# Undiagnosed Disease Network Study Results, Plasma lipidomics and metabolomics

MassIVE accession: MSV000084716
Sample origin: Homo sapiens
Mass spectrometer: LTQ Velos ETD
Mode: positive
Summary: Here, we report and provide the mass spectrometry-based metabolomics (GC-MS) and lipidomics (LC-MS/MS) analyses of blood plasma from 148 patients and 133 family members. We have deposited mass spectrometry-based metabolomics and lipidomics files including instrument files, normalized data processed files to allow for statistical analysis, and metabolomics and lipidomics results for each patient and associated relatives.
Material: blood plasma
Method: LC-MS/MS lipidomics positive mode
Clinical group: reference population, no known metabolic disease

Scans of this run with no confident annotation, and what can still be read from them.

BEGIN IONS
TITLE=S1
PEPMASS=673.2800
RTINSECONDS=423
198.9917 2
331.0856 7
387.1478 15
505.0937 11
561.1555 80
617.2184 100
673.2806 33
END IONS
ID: Losses from the precursor: C4H8 to 617.2184. Formula candidates: C30H45N2O15+, score 0.28; C33H46NaO13+, score 0.19.

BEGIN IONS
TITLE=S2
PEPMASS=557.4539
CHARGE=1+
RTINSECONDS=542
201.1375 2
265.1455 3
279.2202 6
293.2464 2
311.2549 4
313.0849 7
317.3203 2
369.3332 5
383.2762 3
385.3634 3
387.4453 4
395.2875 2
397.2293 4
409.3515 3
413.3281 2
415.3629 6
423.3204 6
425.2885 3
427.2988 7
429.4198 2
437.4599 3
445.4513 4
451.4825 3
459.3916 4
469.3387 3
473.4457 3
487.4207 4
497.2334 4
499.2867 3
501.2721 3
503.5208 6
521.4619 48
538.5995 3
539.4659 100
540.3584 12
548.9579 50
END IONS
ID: Tentative composition C36H61O4+. Another ion of the same compound would help confirm this.

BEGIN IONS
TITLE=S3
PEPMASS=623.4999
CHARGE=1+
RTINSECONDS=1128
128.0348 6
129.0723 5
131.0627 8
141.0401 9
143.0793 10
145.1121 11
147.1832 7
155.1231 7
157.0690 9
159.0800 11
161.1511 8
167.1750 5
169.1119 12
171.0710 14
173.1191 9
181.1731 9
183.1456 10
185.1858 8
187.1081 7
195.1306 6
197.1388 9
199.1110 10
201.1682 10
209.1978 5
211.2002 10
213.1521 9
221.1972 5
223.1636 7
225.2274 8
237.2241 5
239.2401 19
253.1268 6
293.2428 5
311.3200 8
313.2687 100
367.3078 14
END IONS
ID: The ion is C41H67O4+. This scan alone may not settle the call.

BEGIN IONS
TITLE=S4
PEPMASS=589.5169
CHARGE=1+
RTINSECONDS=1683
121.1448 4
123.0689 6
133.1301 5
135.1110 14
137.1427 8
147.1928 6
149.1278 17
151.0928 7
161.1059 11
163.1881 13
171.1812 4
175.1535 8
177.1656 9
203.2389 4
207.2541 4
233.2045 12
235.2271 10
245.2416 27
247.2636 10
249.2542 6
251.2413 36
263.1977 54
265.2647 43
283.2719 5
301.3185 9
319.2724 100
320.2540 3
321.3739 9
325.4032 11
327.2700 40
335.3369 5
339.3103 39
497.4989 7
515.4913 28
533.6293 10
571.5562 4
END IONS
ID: The ion is C38H69O4+. This scan alone may not settle the call. Much of the strong signal is not assigned to this ion.

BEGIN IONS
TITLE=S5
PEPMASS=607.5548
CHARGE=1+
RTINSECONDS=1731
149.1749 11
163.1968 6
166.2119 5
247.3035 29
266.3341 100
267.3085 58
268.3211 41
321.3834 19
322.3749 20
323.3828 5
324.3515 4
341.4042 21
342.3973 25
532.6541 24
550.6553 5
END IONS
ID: Tentative composition C39H73O4+. What was isolated is the M+2 isotope of that ion.

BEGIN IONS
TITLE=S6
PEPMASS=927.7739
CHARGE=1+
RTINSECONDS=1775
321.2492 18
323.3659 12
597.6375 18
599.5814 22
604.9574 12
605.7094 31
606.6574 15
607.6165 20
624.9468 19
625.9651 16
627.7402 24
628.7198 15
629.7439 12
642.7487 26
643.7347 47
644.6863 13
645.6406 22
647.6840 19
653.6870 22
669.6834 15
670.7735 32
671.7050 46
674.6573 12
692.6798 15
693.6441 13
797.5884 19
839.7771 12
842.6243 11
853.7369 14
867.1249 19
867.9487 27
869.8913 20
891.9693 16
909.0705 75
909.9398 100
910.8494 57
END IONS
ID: Tentative composition C57H108KO6+. Another ion of the same compound would help confirm this.
